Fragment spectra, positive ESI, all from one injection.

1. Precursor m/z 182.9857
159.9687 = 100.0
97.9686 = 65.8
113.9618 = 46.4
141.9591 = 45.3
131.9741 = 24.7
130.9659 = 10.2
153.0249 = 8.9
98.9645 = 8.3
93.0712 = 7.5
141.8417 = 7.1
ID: Reads as inorganic or metal-containing ion. RT 2.4 min.

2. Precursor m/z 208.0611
162.0547 = 100.0 C9H8NO2+
144.0437 = 21.1 C9H6NO+
137.0460 = 15.4
163.0577 = 9.1
190.0499 = 8.3 C10H8NO3+
116.0468 = 5.7
208.0606 = 5.6 C10H10NO4+ (precursor)
105.0348 = 2.9
148.0395 = 2.4
145.0488 = 2.4
ID: C10H10NO4+; most likely C10H9NO4 as [M+H]+. No structure assigned. A better scan would help confirm this. RT 2.5 min.
Ranked candidates for C10H9NO4 [M+H]+: 2-(6-hydroxy-2-oxo-1,3-dihydroindol-3-yl)acetic acid, O=C(O)CC1C(=O)Nc2cc(O)ccc21 (7%); 2-(7-hydroxy-2-oxo-1,3-dihydroindol-3-yl)acetic acid, O=C(O)CC1C(=O)Nc2c(O)cccc21 (6%); 2-(5-hydroxy-2-oxo-1,3-dihydroindol-3-yl)acetic acid, O=C(O)CC1C(=O)Nc2ccc(O)cc21 (in silico) (4%); none of these (83%)

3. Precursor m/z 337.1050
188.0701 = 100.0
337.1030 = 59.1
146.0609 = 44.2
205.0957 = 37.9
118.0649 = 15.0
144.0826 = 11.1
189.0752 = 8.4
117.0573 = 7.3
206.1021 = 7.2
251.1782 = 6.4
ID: Best ion formula, uncertain: C18H18NaO5+. Another ion of the same compound would help confirm this. Some main peaks are unassigned, so the spectrum may be mixed. RT 2.5 min.

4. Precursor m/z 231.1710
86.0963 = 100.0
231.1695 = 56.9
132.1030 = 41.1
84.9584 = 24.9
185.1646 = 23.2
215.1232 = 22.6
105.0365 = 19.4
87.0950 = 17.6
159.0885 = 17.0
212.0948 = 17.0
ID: Best ion formula, uncertain: C11H23N2O3+. RT 2.5 min.

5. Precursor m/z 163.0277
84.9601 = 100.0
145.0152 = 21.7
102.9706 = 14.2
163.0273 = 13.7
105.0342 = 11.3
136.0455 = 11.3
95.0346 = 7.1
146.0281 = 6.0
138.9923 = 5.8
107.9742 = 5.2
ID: Reads as inorganic or metal-containing ion. RT 2.3 min.

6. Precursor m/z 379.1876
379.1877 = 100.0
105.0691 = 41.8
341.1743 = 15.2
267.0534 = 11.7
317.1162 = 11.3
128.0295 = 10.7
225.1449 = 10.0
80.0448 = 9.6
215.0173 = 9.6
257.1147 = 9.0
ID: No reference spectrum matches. No confident formula. RT 2.3 min.

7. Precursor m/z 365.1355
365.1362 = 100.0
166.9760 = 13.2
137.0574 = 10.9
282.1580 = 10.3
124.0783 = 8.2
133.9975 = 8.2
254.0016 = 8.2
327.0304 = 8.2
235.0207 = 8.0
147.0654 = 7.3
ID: Best ion formula, uncertain: C20H22NaO5+. Another ion of the same compound would help confirm this. RT 2.4 min.

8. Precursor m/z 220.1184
220.1185 = 100.0 C9H18NO5+ (precursor)
90.0543 = 95.8 C3H8NO2+
202.1074 = 49.8 C9H16NO4+
184.0971 = 44.4 C9H14NO3+
116.0341 = 15.1 C4H6NO3+
103.0752 = 12.9 C5H11O2+
209.0687 = 11.7
98.0225 = 9.1
196.0517 = 8.7
142.0850 = 7.0
ID: [M+H]+ of C9H17NO5, probably pantothenic acid, CC(C)(CO)C(O)C(=O)NCCC(=O)O. Class: Organooxygen compounds. RT 2.4 min.
Ranked candidates for C9H17NO5 [M+H]+: pantothenic acid, CC(C)(CO)C(O)C(=O)NCCC(=O)O (90%); none of these (10%)

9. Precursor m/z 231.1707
86.0963 = 100.0 C5H12N+
231.1690 = 32.5 C11H23N2O3+ (precursor)
87.1025 = 8.1
185.1613 = 7.2
214.1578 = 6.2
214.0868 = 5.7
185.0930 = 5.6
186.0891 = 5.6
133.1016 = 5.2 C10H13+
84.0775 = 4.4
ID: C11H23N2O3+; most likely C11H22N2O3 as [M+H]+. No structure assigned. Class: Carboxylic acids and derivatives. RT 2.5 min.

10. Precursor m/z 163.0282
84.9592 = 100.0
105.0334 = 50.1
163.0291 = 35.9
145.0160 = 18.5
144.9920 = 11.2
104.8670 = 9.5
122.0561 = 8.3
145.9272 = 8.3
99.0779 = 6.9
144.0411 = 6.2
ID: Reads as inorganic or metal-containing ion. RT 2.3 min.

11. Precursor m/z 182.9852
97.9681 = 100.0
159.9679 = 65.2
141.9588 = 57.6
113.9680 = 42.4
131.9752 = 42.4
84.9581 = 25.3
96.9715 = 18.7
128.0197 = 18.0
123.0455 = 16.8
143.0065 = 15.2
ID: Reads as inorganic or metal-containing ion. RT 2.4 min.

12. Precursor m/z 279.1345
136.0757 = 100.0 C8H10NO+
116.0706 = 60.4 C5H10NO2+
91.0538 = 19.4 C7H7+
279.1345 = 15.4 C14H19N2O4+ (precursor)
137.0785 = 8.8
119.0500 = 7.4 C8H7O+
260.1484 = 6.2
262.1098 = 5.8
120.0798 = 5.1 C8H10N+
117.0741 = 4.8
ID: Likely tyrosyl-proline, NC(Cc1ccc(O)cc1)C(=O)N1CCCC1C(=O)O or a close isomer (C14H18N2O4, [M+H]+). Class: Carboxylic acids and derivatives. RT 2.6 min.
Ranked candidates for C14H18N2O4 [M+H]+: tyrosyl-proline, NC(Cc1ccc(O)cc1)C(=O)N1CCCC1C(=O)O (76%); none of these (24%)

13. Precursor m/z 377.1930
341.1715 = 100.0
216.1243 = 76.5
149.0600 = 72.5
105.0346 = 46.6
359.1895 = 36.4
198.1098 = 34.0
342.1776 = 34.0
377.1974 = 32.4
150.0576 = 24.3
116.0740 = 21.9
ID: Best ion formula, uncertain: C16H29N2O8+. A better scan would help confirm this. RT 2.4 min.

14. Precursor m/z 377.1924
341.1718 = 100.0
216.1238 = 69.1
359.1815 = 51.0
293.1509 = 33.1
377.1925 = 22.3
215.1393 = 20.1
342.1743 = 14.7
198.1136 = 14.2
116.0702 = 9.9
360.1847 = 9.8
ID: C16H29N2O8+; most likely C16H28N2O8 as [M+H]+. No structure assigned. RT 2.5 min.

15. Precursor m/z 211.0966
149.0598 = 100.0 C9H9O2+
105.0351 = 70.5
77.0393 = 14.7 C6H5+
120.9853 = 11.8
84.9585 = 9.6
106.0392 = 9.0
150.0433 = 7.4
119.0618 = 7.0
149.0352 = 7.0
151.0415 = 7.0
ID: C11H15O4+; most likely C11H14O4 as [M+H]+. No structure assigned. RT 2.4 min.
Ranked candidates for C11H14O4 [M+H]+: 2-(2-Hydroxyethoxy)ethyl benzoate, O=C(OCCOCCO)c1ccccc1 (39%); 2-(methoxymethoxy)ethyl benzoate, COCOCCOC(=O)c1ccccc1 (4%); none of these (57%)

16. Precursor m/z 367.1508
349.1414 = 100.0
229.0982 = 87.9
188.0712 = 73.2 C11H10NO2+
146.0600 = 63.5 C9H8NO+
130.0647 = 46.3 C9H8N+
144.0807 = 42.1 C10H10N+
276.1238 = 37.1 C15H18NO4+
332.1142 = 29.2
118.0651 = 27.5 C8H8N+
156.0806 = 27.5 C11H10N+
ID: [M+H]+ of C17H22N2O7; best candidate, uncertain: 1-beta-D-Glucopyranosyl-L-tryptophan, NC(Cc1cn(C2OC(CO)C(O)C(O)C2O)c2ccccc12)C(=O)O. Class: Nucleoside and nucleotide analogues. RT 2.6 min.
Ranked candidates for C17H22N2O7 [M+H]+: 1-beta-D-Glucopyranosyl-L-tryptophan, NC(Cc1cn(C2OC(CO)C(O)C(O)C2O)c2ccccc12)C(=O)O (68%); Tryptophan 2-C-mannoside, NC(Cc1c(C2OC(CO)C(O)C(O)C2O)[nH]c2ccccc12)C(=O)O (9%); none of these (23%)

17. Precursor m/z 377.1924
341.1711 = 100.0 C16H25N2O6+
216.1233 = 54.4 C10H18NO4+
359.1814 = 42.7 C16H27N2O7+
215.1402 = 35.7
293.1498 = 33.0 C15H21N2O4+
377.1881 = 30.5 C16H29N2O8+ (precursor)
149.0625 = 25.5
105.0689 = 24.8 C8H9+
116.0676 = 14.7
360.1796 = 14.5
ID: C16H29N2O8+; most likely C16H28N2O8 as [M+H]+. No structure assigned. A better scan would help confirm this. RT 2.4 min.

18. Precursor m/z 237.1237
166.0861 = 100.0 C9H12NO2+
120.0807 = 77.9 C8H10N+
175.1240 = 16.4
148.1134 = 14.6
121.0829 = 13.2
82.0627 = 12.4
86.0947 = 10.7
77.0378 = 10.3 C6H5+
218.0988 = 9.0
146.0612 = 7.8
ID: C12H17N2O3+; most likely C12H16N2O3 as [M+H]+. No structure assigned. Class: Carboxylic acids and derivatives. RT 2.5 min.
Ranked candidates for C12H16N2O3 [M+H]+: Ala-phe, CC(N)C(=O)NC(Cc1ccccc1)C(=O)O (19%); beta-Ala-Phe, NCCC(=O)NC(Cc1ccccc1)C(=O)O (4%); none of these (77%)

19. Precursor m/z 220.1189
90.0547 = 100.0 C3H8NO2+
220.1190 = 73.0 C9H18NO5+ (precursor)
202.1080 = 35.9 C9H16NO4+
184.0959 = 20.8 C9H14NO3+
105.0342 = 19.6 C7H5O+
166.0886 = 15.0
136.9507 = 13.4
124.0747 = 9.3 C7H10NO+
174.1231 = 9.3
215.0195 = 9.0
ID: [M+H]+ of C9H17NO5, probably pantothenic acid, CC(C)(CO)C(O)C(=O)NCCC(=O)O. Class: Organooxygen compounds. A better scan would help confirm this. RT 2.3 min.
Ranked candidates for C9H17NO5 [M+H]+: pantothenic acid, CC(C)(CO)C(O)C(=O)NCCC(=O)O (81%); none of these (19%)

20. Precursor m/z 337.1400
146.0605 = 100.0 C9H8NO+
188.0703 = 96.9 C11H10NO2+
118.0650 = 69.2 C8H8N+
229.0975 = 68.8 C13H13N2O2+
130.0664 = 57.9
302.1042 = 55.9
144.0813 = 48.2 C10H10N+
300.1434 = 41.6
319.1328 = 40.2
318.1540 = 34.7
ID: C16H21N2O6+; most likely C16H20N2O6 as [M+H]+. No structure assigned. A better scan would help confirm this. RT 2.6 min.
Ranked candidates for C16H20N2O6 [M+H]+: NC(Cc1cn(C2OCC(O)C(O)C2O)c2ccccc12)C(=O)O (11%); NC(Cc1cn(C2OC(CO)C(O)C2O)c2ccccc12)C(=O)O (in silico) (6%); O=C(O)C1Cc2c([nH]c3ccccc23)C(C(O)C(O)C(O)CO)N1 (3%); none of these (80%)

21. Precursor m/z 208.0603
162.0542 = 100.0 C9H8NO2+
84.9595 = 25.5
144.0456 = 15.7
145.0151 = 13.2
181.0363 = 11.9 C8H7NO4+•
151.0138 = 11.7
109.1043 = 11.0
148.0374 = 10.8
163.0554 = 9.5
143.9949 = 8.3
ID: C10H10NO4+; most likely C10H9NO4 as [M+H]+. No structure assigned. A better scan would help confirm this. RT 2.3 min.

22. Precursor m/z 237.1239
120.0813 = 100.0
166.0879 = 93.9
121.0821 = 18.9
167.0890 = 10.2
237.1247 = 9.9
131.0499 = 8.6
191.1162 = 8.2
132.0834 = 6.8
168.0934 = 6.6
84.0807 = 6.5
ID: The ion is C12H17N2O3+. A better scan would help confirm this. RT 2.5 min.

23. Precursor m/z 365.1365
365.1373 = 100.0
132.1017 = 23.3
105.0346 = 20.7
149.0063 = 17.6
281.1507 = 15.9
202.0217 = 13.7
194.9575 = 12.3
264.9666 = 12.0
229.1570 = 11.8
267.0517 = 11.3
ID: The ion is C20H22NaO5+. Another ion of the same compound would help confirm this. RT 2.4 min.

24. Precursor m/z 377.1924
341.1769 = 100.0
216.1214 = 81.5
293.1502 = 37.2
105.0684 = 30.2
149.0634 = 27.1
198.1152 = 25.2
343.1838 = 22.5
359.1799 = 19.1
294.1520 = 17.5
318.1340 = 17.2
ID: Best ion formula, uncertain: C16H29N2O8+. A better scan would help confirm this. RT 2.4 min.

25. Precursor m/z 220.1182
220.1178 = 100.0 C9H18NO5+ (precursor)
90.0547 = 90.1 C3H8NO2+
202.1089 = 60.5
184.0979 = 14.7
98.0242 = 14.0 C4H4NO2+
151.0262 = 9.6
113.0602 = 8.8 C6H9O2+
103.0755 = 8.2 C5H11O2+
105.0327 = 7.7 C7H5O+
124.0783 = 7.6
ID: [M+H]+ of C9H17NO5, probably pantothenic acid, CC(C)(CO)C(O)C(=O)NCCC(=O)O. Class: Organooxygen compounds. A better scan would help confirm this. RT 2.4 min.
Ranked candidates for C9H17NO5 [M+H]+: pantothenic acid, CC(C)(CO)C(O)C(=O)NCCC(=O)O (87%); none of these (13%)

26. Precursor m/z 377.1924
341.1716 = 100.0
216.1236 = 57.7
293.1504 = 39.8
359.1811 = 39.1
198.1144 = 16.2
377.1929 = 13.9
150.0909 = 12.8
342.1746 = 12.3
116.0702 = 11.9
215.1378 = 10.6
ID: C16H29N2O8+; most likely C16H28N2O8 as [M+H]+. No structure assigned. RT 2.5 min.

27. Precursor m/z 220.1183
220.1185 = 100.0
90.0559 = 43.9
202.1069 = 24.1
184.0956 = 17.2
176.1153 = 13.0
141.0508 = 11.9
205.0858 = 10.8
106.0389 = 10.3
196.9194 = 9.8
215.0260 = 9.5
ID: C9H18NO5+; most likely C9H17NO5 as [M+H]+. No structure assigned. RT 2.3 min.

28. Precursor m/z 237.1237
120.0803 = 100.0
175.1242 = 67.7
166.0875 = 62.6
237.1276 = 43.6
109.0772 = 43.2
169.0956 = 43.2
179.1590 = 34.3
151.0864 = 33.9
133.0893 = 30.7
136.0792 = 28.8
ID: The ion is C12H17N2O3+. A better scan would help confirm this. RT 2.6 min.

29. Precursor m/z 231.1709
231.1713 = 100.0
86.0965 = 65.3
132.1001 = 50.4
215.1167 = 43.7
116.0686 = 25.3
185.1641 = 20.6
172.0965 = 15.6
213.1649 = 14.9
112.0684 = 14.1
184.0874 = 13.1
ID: Best ion formula, uncertain: C11H23N2O3+. RT 2.6 min.

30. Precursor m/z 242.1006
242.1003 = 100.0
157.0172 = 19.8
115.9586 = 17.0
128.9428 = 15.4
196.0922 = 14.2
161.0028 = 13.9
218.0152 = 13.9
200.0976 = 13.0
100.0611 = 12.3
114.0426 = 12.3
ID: Best ion formula, uncertain: C9H17NNaO5+. Another ion of the same compound would help confirm this. RT 2.4 min.

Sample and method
Source: Homo sapiens
Mass spectrometer: maXis
Recent antibiotic use: <1 month
Material: stool
Extract: ethanol extraction
Project: CMI - UVA Fecal Metabolomics 10.11.2018
Tags: CMI, GNPS, Fecal, Metabolomics
